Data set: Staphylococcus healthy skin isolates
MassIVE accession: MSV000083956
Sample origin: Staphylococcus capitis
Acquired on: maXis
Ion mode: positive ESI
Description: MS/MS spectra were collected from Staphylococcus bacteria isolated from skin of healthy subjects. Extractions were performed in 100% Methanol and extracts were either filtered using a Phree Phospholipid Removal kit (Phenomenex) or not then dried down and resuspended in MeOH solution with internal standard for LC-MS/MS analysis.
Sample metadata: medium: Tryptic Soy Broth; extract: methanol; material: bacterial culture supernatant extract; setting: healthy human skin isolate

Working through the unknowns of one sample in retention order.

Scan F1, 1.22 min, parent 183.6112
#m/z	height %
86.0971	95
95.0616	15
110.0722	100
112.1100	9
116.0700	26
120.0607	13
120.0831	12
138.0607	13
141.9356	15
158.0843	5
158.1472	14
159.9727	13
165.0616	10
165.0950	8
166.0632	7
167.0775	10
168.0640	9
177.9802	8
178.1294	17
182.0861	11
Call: No confident match or formula.

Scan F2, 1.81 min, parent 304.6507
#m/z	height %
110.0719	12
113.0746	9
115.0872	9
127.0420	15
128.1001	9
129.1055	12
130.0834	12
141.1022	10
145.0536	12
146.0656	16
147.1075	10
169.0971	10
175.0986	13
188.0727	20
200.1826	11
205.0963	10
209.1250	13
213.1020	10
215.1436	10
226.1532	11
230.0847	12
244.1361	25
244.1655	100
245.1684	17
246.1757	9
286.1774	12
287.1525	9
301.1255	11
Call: Unassigned.

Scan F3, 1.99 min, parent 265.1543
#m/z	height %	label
84.0811	1
86.0968	4	C5H12N+
114.0939	1
116.0703	5	C5H10NO2+
117.0750	4
120.0612	1
120.0820	11	C8H10N+
121.0836	1
129.1011	1
147.1136	1
157.1346	12	C8H17N2O+
158.1374	3
166.0855	37	C9H12NO2+ loss of C5H9NO
167.0894	2
185.1276	7	C9H17N2O2+ loss of C5H4O
186.1332	3
203.1227	1
219.1560	2
226.1587	1
228.0948	1
237.1613	1
244.1634	9
245.1682	4
246.1765	1
247.1426	2	C14H19N2O2+ loss of H2O
251.1455	1
263.1349	4
265.1548	100	precursor
Call: Ion formula probably C14H21N2O3+. Class: Carboxylic acids and derivatives. Estimated probability 0.57.

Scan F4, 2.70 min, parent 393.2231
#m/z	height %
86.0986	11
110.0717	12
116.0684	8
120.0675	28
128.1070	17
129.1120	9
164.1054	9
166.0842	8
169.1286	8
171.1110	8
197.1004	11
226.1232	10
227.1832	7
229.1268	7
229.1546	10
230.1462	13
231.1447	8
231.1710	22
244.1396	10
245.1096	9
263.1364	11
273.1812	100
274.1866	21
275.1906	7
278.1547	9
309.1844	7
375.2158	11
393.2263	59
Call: Losses from the precursor: H2O to 375.2158, C6H10O5 to 231.1710.

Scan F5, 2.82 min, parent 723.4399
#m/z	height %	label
169.1361	12
171.1133	10	C8H15N2O2+
211.1432	7
212.1013	7
229.1554	14	C11H21N2O3+
230.1144	5
244.1279	100
245.1309	14
266.1904	4
284.1936	11
310.2115	8
338.2078	7
341.1813	12
351.2039	6
381.2503	12
428.2078	6
440.2492	35
441.2559	7
480.3186	7
496.2720	7
497.2742	5
668.3589	11
669.3765	5
686.3975	16
687.4036	8
688.4033	5
721.3370	7
723.4411	96	precursor
Call: Ion C34H59N8O9+, likely [M+H]+ of C34H58N8O9; structure open. Estimated probability 0.89.

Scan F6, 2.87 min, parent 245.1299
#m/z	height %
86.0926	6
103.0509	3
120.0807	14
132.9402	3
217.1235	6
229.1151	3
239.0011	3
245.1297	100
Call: Tentatively cyclo(L-Phe-D-Pro), O=C1NC(Cc2ccccc2)C(=O)N2CCCC12 or a related isomer (C14H16N2O2, [M+H]+).

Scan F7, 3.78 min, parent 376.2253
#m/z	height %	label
105.0557	11	C4H9O3+
116.0770	11
118.0854	9	C5H12NO2+
120.0767	12	C3H10N3O2+
131.0485	10	C9H7O+
166.0838	12	C4H12N3O4+
167.0808	20	C8H11N2O2+
173.1264	15	C8H17N2O2+
174.1138	18	C8H16NO3+
175.1294	11
185.0673	17
185.0906	11	C8H13N2O3+
216.0857	9
233.1124	9
245.1074	11	C17H13N2+
246.0679	12
251.1463	11
256.0469	9
258.1060	9
259.1525	11
260.1271	12	C15H18NO3+
263.1426	23	C19H19O+
289.1115	10
292.1462	9	C18H18N3O+ loss of C2H12O3
326.2129	12
351.1974	12
358.1168	11
376.2202	100	precursor
Call: Ion formula probably C20H30N3O4+. This scan alone may not settle the call. Estimated probability 0.78.

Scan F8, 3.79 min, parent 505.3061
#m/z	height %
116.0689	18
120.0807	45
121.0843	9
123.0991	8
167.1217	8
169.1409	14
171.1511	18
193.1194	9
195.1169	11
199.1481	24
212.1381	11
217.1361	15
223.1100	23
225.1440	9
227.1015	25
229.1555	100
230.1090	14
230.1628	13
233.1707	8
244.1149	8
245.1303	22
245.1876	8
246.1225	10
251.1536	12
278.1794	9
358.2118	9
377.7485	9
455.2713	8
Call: Small ions: 116.0689 C5H10NO2+.

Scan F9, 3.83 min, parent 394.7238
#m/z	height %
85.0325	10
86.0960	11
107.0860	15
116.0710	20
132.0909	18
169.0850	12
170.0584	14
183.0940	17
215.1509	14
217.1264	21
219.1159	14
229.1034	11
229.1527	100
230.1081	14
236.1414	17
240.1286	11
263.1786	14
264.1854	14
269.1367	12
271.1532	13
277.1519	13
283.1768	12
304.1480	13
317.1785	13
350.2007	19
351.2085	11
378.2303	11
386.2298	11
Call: Small ions: 116.0710 C5H10NO2+, 107.0860 C8H11+, 86.0960 C5H12N+.

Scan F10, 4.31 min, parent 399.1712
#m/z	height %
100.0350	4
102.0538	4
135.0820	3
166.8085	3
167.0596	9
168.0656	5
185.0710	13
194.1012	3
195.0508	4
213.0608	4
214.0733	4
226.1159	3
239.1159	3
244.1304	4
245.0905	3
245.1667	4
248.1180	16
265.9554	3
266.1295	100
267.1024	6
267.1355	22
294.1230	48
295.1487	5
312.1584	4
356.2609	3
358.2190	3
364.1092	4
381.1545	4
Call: Formula candidates: C22H27N2O3S+ (score 0.60, explains 87%); C17H27N4O5S+ (score 0.11, explains 94%). Top candidate: [M+H]+ of C22H26N2O3S. Under C22H27N2O3S+: peaks explained: 244.1304 C15H18NO2+, 185.0710 C11H9N2O+, 168.0656 C8H10NO3+, 167.0596 C11H7N2+.

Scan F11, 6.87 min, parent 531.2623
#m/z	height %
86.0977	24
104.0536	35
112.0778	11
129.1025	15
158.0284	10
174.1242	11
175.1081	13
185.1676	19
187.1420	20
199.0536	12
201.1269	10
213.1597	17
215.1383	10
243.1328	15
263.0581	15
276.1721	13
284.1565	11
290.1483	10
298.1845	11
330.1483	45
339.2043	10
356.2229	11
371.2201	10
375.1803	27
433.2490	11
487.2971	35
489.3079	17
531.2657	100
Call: Small ions: 86.0977 C5H12N+.

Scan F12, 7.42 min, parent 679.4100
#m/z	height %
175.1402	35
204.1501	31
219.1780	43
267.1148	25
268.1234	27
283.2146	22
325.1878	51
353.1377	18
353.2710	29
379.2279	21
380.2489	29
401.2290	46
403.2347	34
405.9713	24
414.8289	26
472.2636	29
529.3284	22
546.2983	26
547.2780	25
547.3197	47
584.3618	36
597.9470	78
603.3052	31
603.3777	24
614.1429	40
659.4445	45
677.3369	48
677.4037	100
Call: Ion formula probably C39H60NaO8+. Another ion of the same compound would help confirm this.

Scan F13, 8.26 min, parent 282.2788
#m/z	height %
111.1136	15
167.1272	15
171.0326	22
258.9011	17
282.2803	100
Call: Ion formula probably C18H36NO+.

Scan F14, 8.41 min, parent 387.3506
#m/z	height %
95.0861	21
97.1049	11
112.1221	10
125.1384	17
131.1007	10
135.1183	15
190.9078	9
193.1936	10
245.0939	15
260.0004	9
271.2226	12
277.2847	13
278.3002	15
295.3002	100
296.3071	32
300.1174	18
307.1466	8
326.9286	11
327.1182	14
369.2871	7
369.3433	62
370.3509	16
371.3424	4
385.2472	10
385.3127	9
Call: Ion formula probably C23H47O4+. This scan alone may not settle the call.

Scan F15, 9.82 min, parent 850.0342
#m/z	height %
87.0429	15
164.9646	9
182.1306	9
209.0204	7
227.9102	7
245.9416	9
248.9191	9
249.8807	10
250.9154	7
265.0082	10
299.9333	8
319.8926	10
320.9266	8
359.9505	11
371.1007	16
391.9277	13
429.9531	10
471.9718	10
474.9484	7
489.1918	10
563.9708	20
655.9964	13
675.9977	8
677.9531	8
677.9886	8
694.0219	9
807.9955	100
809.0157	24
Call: Losses from the precursor: C3H6 to 807.9955. Small ions: 87.0429 C4H7O2+.

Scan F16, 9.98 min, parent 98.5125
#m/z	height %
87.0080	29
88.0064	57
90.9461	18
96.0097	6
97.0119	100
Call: No confident match or formula.
